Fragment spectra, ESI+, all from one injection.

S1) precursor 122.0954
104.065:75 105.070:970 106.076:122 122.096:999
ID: Ion formula probably C8H12N+. A better scan would help confirm this. tR 54 s.
Peak formulas, by exact mass: 122.096 C8H12N+ (precursor) | 105.070 C8H9+ loss of NH3

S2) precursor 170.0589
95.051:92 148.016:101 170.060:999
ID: Ion formula probably C11H8NO+. Possibly formed in the source. tR 83 s.

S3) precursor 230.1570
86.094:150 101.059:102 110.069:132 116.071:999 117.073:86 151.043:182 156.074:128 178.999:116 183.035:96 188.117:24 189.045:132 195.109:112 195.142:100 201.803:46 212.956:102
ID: Likely formula C11H20N2O3 ([M+H]+, ion C11H21N2O3+). Class: Carboxylic acids and derivatives. The selected precursor is its M+1 isotope peak. tR 109 s.

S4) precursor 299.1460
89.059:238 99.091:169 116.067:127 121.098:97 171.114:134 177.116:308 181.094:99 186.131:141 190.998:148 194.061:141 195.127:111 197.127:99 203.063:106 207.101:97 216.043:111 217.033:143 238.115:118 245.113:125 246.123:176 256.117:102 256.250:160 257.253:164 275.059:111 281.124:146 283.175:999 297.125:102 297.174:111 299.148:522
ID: Neutral losses: 3 H2O to 245.113. Small ions: 99.091 C5H11N2+, 89.059 C4H9O2+. Commonly read as 89.059 (polyethylene glycol unit), though other structures fit. tR 127 s.

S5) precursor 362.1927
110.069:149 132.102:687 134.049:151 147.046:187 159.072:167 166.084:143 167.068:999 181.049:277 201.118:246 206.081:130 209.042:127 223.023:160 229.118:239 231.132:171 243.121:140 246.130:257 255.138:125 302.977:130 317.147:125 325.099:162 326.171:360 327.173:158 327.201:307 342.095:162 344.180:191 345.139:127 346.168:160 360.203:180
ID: Neutral losses: 2 H2O to 326.171. Small ions: 132.102 C6H14NO2+. tR 134 s.

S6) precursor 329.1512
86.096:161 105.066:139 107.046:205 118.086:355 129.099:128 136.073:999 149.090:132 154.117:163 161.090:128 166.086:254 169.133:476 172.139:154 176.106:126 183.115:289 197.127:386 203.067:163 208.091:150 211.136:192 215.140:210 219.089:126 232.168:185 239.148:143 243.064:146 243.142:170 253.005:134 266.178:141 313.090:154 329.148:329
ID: Small ions: 169.133 C9H17N2O+, 118.086 C5H12NO2+, 86.096 C5H12N+. Commonly read as 86.096 (leucine or isoleucine immonium), though other structures fit. tR 143 s.

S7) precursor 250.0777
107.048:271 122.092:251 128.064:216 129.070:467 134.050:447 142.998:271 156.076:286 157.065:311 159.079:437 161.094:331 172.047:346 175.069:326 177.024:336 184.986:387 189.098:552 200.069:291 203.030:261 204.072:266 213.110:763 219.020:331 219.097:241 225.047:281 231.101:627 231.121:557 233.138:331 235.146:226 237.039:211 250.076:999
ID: Neutral losses: CH2O2 to 204.072. Small ions: 156.076 C6H10N3O2+. tR 151 s.

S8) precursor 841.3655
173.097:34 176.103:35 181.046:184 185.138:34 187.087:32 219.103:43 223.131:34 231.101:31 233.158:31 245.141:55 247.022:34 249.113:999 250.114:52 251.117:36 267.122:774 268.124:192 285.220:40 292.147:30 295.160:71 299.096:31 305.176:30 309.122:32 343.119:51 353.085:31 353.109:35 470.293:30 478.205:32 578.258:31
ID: Ion formula probably C44H57O16+. This ion alone may not settle the call. tR 174 s.

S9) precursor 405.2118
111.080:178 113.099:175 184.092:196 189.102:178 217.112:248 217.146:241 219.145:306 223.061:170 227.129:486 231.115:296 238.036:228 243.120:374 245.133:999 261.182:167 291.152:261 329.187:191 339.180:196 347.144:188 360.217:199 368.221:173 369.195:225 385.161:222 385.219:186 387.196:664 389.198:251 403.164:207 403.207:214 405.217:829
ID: Small ions: 111.080 C7H11O+. tR 231 s.

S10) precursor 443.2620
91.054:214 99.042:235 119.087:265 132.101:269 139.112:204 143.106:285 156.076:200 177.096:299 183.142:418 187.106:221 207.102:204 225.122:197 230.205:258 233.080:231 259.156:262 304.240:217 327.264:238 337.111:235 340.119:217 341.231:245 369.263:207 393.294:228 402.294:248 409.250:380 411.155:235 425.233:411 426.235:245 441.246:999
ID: Neutral losses: NH3 to 426.235, C2H2O3 to 369.263. Small ions: 156.076 C6H10N3O2+, 139.112 C9H15O+, 91.054 C7H7+. Commonly read as 91.054 (benzyl or tropylium), though other structures fit. tR 262 s.

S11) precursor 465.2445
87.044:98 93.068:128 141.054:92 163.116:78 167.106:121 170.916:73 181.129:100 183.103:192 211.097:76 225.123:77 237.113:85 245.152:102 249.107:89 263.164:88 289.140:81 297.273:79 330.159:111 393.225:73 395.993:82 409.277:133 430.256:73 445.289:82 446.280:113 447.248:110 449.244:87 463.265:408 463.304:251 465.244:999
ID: Small ions: 141.054 C7H9O3+, 87.044 C4H7O2+. tR 273 s.

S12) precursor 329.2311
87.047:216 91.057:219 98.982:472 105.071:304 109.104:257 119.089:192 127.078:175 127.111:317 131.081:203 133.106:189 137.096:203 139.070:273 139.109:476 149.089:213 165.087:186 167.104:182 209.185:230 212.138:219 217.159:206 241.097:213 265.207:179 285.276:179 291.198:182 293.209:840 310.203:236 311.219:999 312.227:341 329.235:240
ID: Ion formula probably C18H33O5+. Much of the strong signal is not assigned to this ion. tR 296 s.

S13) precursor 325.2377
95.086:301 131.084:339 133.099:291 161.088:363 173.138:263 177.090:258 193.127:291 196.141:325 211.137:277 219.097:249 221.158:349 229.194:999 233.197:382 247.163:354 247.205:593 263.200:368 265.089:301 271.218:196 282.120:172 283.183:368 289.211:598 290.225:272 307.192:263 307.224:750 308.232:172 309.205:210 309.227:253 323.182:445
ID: Small ions: 95.086 C7H11+. tR 299 s.

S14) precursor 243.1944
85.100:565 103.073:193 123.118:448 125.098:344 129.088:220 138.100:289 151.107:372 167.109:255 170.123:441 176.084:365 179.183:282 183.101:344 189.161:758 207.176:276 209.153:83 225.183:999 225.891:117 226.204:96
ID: The ion is C14H27O3+. tR 313 s.

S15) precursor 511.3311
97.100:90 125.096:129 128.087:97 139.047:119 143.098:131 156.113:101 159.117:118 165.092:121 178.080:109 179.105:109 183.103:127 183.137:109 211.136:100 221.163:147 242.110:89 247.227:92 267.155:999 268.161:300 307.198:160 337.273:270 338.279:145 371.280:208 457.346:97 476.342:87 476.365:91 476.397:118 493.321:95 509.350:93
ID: Small ions: 159.117 C12H15+, 125.096 C8H13O+, 97.100 C7H13+. tR 341 s.

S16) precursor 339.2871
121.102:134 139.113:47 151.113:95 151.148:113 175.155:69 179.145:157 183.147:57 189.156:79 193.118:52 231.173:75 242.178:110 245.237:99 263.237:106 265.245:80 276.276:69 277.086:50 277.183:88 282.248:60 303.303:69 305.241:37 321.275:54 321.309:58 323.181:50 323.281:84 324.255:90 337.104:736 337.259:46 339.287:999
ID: Ion formula probably C21H39O3+. A better scan would help confirm this. tR 444 s.

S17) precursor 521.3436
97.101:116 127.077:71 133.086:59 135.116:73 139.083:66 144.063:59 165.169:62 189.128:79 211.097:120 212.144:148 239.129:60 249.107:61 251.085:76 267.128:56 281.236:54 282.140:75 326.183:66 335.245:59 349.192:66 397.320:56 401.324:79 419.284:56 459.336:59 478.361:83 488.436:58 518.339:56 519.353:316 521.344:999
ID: Small ions: 135.116 C10H15+, 133.086 C6H13O3+, 97.101 C7H13+. Commonly read as 133.086 (polyethylene glycol unit), though other structures fit. tR 472 s.

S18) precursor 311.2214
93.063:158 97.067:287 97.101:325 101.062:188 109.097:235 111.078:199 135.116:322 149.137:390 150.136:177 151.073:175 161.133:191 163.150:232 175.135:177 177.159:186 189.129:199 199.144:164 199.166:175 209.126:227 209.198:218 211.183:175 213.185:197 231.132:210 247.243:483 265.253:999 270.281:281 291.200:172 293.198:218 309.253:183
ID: Ion formula probably C18H31O4+. A better scan would help confirm this. Much of the strong signal is not assigned to this ion. tR 531 s.

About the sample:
Species: Homo sapiens
Instrument: maXis
Study design: Skin swabs from the faces of 6 volunteers were profiled by MS/MS before and during daily use of a facial cleanser. Samples came from several face locations at a washout baseline and at several times after first use and after 2 weeks of use. The design tests how the cleanser changes the skin chemistry over time.
Preparation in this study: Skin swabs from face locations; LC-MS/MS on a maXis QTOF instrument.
Treatment: Colgate facial cleanser
Material: facial skin swab
Time: day 1, 8 hours after first use
Dataset: Colgate facial cleanser longitudinal study Skin samples
Keywords: Facial cleanser, skin, temporal
